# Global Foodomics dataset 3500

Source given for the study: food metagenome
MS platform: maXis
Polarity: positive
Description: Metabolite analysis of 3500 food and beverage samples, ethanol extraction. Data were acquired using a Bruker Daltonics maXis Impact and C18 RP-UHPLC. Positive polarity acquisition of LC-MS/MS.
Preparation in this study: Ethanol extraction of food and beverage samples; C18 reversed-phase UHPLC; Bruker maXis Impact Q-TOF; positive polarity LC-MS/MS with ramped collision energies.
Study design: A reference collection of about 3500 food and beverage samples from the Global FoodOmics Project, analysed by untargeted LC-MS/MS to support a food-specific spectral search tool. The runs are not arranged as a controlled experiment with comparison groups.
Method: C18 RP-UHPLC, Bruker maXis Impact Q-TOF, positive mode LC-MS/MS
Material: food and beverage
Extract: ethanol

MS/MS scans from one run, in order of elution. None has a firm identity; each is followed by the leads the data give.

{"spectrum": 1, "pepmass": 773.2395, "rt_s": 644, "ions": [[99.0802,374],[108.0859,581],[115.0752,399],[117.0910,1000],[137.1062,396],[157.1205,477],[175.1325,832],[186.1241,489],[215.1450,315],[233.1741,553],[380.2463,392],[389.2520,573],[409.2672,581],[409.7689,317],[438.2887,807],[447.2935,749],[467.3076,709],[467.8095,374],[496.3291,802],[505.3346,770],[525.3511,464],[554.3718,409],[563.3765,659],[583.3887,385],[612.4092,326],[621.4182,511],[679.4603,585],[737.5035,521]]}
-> By mass alone: 117.0910 C6H13O2+, 115.0752 C6H11O2+. No formula scored well. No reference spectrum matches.

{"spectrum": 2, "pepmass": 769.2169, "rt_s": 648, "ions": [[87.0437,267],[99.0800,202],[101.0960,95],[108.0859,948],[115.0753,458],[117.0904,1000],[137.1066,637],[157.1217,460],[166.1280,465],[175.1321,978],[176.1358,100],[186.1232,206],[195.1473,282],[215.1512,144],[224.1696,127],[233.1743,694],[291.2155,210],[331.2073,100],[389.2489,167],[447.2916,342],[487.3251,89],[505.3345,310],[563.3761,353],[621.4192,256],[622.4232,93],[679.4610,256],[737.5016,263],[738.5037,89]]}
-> By mass alone: 137.1066 C8H13N2+, 115.0753 C6H11O2+, 101.0960 C6H13O+, 87.0437 C4H7O2+. No formula scored well. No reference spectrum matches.

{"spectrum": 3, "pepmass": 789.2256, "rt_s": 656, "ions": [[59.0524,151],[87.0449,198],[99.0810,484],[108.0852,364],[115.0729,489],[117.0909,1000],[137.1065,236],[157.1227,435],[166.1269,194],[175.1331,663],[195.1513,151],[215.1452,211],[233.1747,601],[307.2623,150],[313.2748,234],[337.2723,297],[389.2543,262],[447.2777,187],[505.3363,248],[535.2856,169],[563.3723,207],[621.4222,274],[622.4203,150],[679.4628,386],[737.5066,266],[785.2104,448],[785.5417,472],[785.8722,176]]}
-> By mass alone: 157.1227 C9H17O2+, 137.1065 C8H13N2+, 117.0909 C6H13O2+, 99.0810 C6H11O+. No formula scored well. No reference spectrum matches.

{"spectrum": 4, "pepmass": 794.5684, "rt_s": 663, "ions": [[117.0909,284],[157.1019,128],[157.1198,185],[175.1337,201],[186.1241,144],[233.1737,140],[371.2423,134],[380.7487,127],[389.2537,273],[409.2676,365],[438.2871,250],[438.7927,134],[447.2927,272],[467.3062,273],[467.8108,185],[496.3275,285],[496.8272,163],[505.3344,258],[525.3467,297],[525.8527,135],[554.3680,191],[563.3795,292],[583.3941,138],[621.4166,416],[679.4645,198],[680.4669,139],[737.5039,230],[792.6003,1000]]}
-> Ion formula probably C45H81NO8P+. A better scan would help confirm this.

{"spectrum": 5, "pepmass": 791.5655, "rt_s": 666, "ions": [[99.0809,233,"C6H11O+"],[108.0852,471],[115.0763,410],[117.0909,1000,"C6H13O2+"],[137.1082,295],[157.1026,230],[157.1227,278,"C9H17O2+"],[175.1338,694],[233.1735,406,"C12H25O4+"],[380.2469,245],[389.2520,341],[409.2626,233],[438.2867,328],[447.2928,486],[467.3080,313],[496.3305,351],[505.3361,464,"C23H51N2NaO6P+"],[525.3451,243,"C28H50N2O5P+"],[554.3704,213],[563.3763,322,"C26H57N2NaO7P+"],[621.4155,305],[622.4232,228,"C35H61NO6P+ (loss of C8H20NNaO)"],[679.4591,340],[737.5050,490],[738.5084,297],[788.8604,205],[789.2009,345],[789.5406,283]]}
-> Tentatively the lipid SM 38:4;O3 (C43H81N2O7P, [M+Na]+). This ion alone may not settle the call. (p = 0.53)

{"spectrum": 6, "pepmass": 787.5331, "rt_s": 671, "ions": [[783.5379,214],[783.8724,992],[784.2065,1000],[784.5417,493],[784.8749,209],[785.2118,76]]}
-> Ion formula probably C44H76NaO10+. Much of the strong signal is not assigned to this ion.

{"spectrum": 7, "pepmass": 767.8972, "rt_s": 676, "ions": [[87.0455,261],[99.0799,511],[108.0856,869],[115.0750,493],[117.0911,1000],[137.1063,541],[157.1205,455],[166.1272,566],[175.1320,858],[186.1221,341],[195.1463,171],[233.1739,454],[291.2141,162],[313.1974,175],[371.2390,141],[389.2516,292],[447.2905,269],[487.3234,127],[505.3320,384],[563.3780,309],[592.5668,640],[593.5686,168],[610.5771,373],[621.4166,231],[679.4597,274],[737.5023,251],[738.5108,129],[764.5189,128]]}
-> By mass alone: 117.0911 C6H13O2+. No formula scored well. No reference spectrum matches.

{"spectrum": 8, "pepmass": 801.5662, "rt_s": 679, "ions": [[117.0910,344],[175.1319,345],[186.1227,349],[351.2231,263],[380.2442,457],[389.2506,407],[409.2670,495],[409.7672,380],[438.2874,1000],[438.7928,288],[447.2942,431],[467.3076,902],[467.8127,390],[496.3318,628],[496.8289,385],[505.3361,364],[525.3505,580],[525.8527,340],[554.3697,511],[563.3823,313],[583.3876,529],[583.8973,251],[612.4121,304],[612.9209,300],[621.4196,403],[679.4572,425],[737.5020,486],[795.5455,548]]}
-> By mass alone: 117.0910 C6H13O2+. No formula scored well. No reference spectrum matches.

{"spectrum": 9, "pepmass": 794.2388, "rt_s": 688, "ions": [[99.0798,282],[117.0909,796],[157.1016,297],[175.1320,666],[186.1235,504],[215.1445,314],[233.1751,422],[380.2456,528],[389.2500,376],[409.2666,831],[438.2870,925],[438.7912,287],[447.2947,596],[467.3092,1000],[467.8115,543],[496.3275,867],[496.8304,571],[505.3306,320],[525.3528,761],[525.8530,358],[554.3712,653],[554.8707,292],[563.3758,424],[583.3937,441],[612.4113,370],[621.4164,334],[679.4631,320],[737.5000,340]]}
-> By mass alone: 157.1016 C12H13+, 117.0909 C6H13O2+. No formula scored well. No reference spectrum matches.

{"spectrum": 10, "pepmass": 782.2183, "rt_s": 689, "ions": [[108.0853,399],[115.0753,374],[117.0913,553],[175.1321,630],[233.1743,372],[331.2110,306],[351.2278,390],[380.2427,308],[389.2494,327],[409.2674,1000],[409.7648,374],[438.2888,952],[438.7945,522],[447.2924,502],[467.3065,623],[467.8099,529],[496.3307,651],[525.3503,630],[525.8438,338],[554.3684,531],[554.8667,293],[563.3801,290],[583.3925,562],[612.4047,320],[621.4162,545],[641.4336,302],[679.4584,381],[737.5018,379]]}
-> By mass alone: 117.0913 C6H13O2+, 115.0753 C6H11O2+. No formula scored well. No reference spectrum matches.

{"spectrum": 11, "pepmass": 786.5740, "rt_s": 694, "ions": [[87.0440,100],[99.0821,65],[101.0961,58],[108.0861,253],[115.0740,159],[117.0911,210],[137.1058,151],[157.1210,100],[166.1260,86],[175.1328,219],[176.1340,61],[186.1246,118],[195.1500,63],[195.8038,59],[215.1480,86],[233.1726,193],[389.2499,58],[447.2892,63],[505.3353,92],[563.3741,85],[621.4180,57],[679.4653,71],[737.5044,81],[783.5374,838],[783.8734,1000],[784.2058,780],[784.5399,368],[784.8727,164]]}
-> By mass alone: 117.0911 C6H13O2+, 101.0961 C6H13O+, 87.0440 C4H7O2+. No formula scored well. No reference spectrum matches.

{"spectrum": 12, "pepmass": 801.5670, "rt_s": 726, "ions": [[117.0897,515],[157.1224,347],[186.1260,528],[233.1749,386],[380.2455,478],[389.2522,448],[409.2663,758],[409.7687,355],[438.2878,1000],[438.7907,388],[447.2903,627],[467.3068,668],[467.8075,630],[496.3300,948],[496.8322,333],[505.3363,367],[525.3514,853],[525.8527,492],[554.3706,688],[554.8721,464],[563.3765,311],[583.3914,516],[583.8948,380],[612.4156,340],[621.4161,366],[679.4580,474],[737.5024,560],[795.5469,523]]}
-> By mass alone: 157.1224 C9H17O2+. No formula scored well. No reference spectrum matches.

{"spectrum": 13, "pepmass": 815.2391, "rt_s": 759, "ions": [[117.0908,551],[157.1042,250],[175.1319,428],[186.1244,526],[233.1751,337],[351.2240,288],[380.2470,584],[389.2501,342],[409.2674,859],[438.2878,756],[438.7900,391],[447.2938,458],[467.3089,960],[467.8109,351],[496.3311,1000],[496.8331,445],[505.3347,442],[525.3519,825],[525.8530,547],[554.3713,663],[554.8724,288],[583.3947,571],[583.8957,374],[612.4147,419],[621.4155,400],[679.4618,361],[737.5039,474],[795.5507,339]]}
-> By mass alone: 117.0908 C6H13O2+. No formula scored well. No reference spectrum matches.

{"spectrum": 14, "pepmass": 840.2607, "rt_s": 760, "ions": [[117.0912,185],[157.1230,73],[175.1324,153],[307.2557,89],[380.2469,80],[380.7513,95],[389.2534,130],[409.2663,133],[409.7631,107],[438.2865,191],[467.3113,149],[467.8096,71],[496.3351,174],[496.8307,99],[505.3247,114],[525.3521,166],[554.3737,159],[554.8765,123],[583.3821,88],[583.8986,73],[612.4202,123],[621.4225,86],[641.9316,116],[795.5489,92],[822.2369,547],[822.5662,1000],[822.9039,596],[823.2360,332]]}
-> Losses from the precursor: NH3 to 823.2360. By mass alone: 117.0912 C6H13O2+. No formula scored well. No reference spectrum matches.
